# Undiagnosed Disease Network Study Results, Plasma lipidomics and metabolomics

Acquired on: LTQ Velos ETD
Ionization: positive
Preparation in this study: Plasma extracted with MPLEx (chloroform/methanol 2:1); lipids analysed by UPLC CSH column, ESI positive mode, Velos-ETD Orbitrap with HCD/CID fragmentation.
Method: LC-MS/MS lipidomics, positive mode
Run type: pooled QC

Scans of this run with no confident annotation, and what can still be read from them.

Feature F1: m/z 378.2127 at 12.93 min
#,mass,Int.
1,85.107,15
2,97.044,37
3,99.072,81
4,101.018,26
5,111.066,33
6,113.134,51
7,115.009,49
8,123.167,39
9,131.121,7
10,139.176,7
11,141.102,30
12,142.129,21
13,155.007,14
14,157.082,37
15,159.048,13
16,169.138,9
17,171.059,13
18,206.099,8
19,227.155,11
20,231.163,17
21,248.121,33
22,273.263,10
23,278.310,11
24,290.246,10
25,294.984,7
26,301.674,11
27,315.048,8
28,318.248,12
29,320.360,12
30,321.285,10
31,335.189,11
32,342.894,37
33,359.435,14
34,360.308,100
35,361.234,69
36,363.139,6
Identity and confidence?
Composition C17H32NO8+; not identified further. A better scan would help confirm this. Much of the strong signal is not assigned to this ion.

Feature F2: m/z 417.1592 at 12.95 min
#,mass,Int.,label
1,99.042,1,
2,117.010,5,
3,147.021,7,C5H8O3P+
4,147.117,10,C11H15+
5,159.020,1,C6H8O3P+
6,161.133,2,C12H17+
7,165.031,5,
8,210.990,1,
9,215.143,3,C15H19O+
10,223.052,3,C11H12O3P+ (C8H19O3P lost)
11,229.003,14,C5H11O6P2+ (C14H20 lost)
12,255.152,1,
13,257.170,1,
14,271.205,1,
15,279.115,1,C15H20O3P+ (C4H11O3P lost)
16,283.263,2,
17,297.278,2,
18,305.035,4,C11H15O6P2+ (C8H16 lost)
19,308.265,1,
20,361.097,10,C15H23O6P2+ (C4H8 lost)
21,401.099,1,
22,417.159,100,C19H31O6P2+ precursor
Annotation?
Ion C19H31O6P2+, likely [M+H]+ of C19H30O6P2; structure open.
Candidates for C19H30O6P2 [M+H]+, with the chance of each: CC(C)(C)c1ccc(OP2OCC3(COP(O)OC3)CO2)c(C(C)(C)C)c1: 55%; none of these: 45%

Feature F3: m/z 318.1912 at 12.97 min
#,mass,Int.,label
1,95.085,10,C7H11+
2,97.065,40,C6H9O+
3,99.044,100,C5H7O2+
4,101.059,16,C5H9O2+
5,109.065,5,C7H9O+
6,111.044,6,C6H7O2+
7,111.080,5,C7H11O+
8,113.060,14,C6H9O2+
9,115.075,34,C6H11O2+
10,123.080,7,C8H11O+ (C7H17NO5 lost)
11,125.060,5,C7H9O2+ (C8H19NO4 lost)
12,127.076,4,C7H11O2+ (C8H17NO4 lost)
13,137.097,5,C9H13O+ (C6H15NO5 lost)
14,141.091,6,C8H13O2+ (C7H15NO4 lost)
15,145.049,5,C6H9O4+ (C9H19NO2 lost)
16,157.086,38,C8H13O3+ (C7H15NO3 lost)
17,169.086,7,C9H13O3+ (C6H15NO3 lost)
Identity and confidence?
Ion C15H28NO6+, likely [M+NH4]+ of C15H24O6; structure open.
Candidates for C15H24O6 [M+NH4]+, with the chance of each: CC=COC1C(C2COC(C)(C)O2)OC2OC(C)(C)OC21: 11%; none of these: 89%

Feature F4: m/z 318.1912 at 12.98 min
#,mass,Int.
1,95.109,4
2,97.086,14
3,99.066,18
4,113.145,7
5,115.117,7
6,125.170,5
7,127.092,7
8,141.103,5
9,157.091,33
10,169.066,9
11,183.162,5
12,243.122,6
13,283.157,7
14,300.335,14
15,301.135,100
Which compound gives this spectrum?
Composition C15H28NO6+; not identified further. A better scan would help confirm this. Much of the strong signal is not assigned to this ion.

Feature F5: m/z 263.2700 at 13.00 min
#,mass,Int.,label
1,104.992,9,
2,132.138,100,C7H18NO+ (C7H17NO lost)
3,245.154,5,
Which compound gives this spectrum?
Best ion formula, uncertain: C14H35N2O2+.

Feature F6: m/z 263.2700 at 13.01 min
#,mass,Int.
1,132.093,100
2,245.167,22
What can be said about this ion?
Best ion formula, uncertain: C14H35N2O2+. A better scan would help confirm this.

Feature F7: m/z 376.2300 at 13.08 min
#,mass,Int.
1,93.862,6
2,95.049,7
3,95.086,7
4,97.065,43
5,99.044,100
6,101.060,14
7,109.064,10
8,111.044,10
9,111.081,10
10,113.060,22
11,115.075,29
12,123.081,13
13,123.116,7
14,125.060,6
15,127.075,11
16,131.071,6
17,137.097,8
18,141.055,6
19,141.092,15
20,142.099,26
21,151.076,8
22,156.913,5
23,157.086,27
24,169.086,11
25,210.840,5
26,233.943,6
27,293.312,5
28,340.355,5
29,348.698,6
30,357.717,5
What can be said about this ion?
Formula candidates: C16H35NNaO7+ (score 0.68, explains 93%); C22H34NO2S+ (score 0.31, explains 83%). Top candidate: [M+Na]+ of C16H35NO7. Under C16H35NNaO7+: fragments: 169.086 C9H13O3+, 157.086 C8H13O3+, 151.076 C9H11O2+, 141.092 C8H13O2+, 141.055 C7H9O3+, 137.097 C9H13O+, 127.075 C7H11O2+, 125.060 C7H9O2+, 123.116 C9H15+, 123.081 C8H11O+, 115.075 C6H11O2+, 113.060 C6H9O2+, 111.081 C7H11O+, 111.044 C6H7O2+, 109.064 C7H9O+, 101.060 C5H9O2+, 99.044 C5H7O2+, 97.065 C6H9O+, 95.086 C7H11+, 95.049 C6H7O+.

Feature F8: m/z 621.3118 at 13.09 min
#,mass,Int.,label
1,117.010,17,
2,147.021,2,C5H8O3P+
3,147.117,2,C11H15+
4,215.143,1,C15H19O+
5,223.052,1,C11H12O3P+
6,271.206,2,C19H27O+
7,279.115,2,C15H20O3P+
8,307.110,2,C16H20O4P+
9,321.029,4,C11H15O7P2+
10,335.178,1,C19H28O3P+
11,359.141,1,C20H24O4P+
12,363.173,5,C20H28O4P+
13,377.092,13,C15H23O7P2+
14,397.060,1,C17H19O7P2+
15,433.155,3,C19H31O7P2+ (C14H20 lost)
16,453.123,4,C21H27O7P2+ (C12H24 lost)
17,479.175,4,C24H33O6P2+ (C9H18O lost)
18,509.186,16,C25H35O7P2+ (C8H16 lost)
19,535.238,9,C28H41O6P2+ (C5H10O lost)
20,565.248,18,C29H43O7P2+ (C4H8 lost)
21,591.301,3,C32H49O6P2+ (CH2O lost)
22,621.311,100,C33H51O7P2+ precursor
Best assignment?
Ion C33H51O7P2+, likely [M+H]+ of C33H50O7P2; structure open. A better scan would help confirm this.
Candidates for C33H50O7P2 [M+H]+, with the chance of each: CC(C)(C)c1ccc(OP2OCC3(CO2)COP(=O)(Oc2ccc(C(C)(C)C)cc2C(C)(C)C)OC3)c(C(C)(C)C)c1: 26%; CC(C)(C)c1ccc(OP2(=O)OCC3(CO2)COP(=O)(c2ccc(C(C)(C)C)cc2C(C)(C)C)OC3)c(C(C)(C)C)c1 (in silico): 3%; none of these: 71%

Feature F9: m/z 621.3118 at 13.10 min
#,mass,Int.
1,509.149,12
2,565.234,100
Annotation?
Best ion formula, uncertain: C33H51O7P2+. A better scan would help confirm this.

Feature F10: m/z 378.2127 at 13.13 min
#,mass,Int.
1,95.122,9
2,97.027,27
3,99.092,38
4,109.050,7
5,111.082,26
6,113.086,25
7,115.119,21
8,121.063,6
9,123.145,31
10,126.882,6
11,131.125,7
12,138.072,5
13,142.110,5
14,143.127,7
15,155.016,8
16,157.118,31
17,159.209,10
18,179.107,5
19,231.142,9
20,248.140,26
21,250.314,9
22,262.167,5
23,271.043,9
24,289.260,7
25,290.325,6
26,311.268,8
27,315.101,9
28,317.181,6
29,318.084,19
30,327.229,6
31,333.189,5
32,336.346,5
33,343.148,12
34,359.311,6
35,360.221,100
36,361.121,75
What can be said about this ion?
Best ion formula, uncertain: C17H32NO8+. A better scan would help confirm this.

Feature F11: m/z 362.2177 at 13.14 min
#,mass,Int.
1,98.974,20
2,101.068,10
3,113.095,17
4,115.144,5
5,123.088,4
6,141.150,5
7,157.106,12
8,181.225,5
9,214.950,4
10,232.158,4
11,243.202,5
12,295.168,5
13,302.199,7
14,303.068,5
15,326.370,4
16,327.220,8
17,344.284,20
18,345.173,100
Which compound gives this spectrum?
Composition C17H32NO7+; not identified further. A better scan would help confirm this.

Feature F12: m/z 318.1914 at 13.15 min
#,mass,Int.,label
1,95.086,5,C7H11+
2,97.065,46,C6H9O+
3,99.044,100,C5H7O2+
4,101.060,16,C5H9O2+
5,109.065,7,C7H9O+
6,111.044,7,C6H7O2+
7,111.080,5,C7H11O+
8,113.060,9,C6H9O2+
9,115.075,33,C6H11O2+
10,123.080,10,C8H11O+ (C7H17NO5 lost)
11,125.060,5,C7H9O2+ (C8H19NO4 lost)
12,127.075,7,C7H11O2+ (C8H17NO4 lost)
13,137.096,5,C9H13O+ (C6H15NO5 lost)
14,141.091,7,C8H13O2+ (C7H15NO4 lost)
15,157.086,38,C8H13O3+ (C7H15NO3 lost)
16,169.086,4,C9H13O3+ (C6H15NO3 lost)
Annotation?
Ion C15H28NO6+, likely [M+NH4]+ of C15H24O6; structure open.
Candidates for C15H24O6 [M+NH4]+, with the chance of each: CC=COC1C(C2COC(C)(C)O2)OC2OC(C)(C)OC21: 11%; none of these: 89%

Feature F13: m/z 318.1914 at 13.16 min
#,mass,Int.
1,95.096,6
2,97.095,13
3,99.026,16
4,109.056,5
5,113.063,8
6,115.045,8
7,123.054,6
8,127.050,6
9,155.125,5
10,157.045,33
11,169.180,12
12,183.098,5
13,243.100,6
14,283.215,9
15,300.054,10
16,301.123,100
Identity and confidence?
Composition C15H28NO6+; not identified further. A better scan would help confirm this. Much of the strong signal is not assigned to this ion.

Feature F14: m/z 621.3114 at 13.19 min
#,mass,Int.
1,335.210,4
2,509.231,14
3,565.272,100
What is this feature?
Best ion formula, uncertain: C33H51O7P2+. A better scan would help confirm this. Much of the strong signal is not assigned to this ion.

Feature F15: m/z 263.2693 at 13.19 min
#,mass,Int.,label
1,104.992,8,
2,132.138,100,C7H18NO+ (C7H17NO lost)
3,245.153,7,
Which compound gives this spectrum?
Best ion formula, uncertain: C14H35N2O2+.
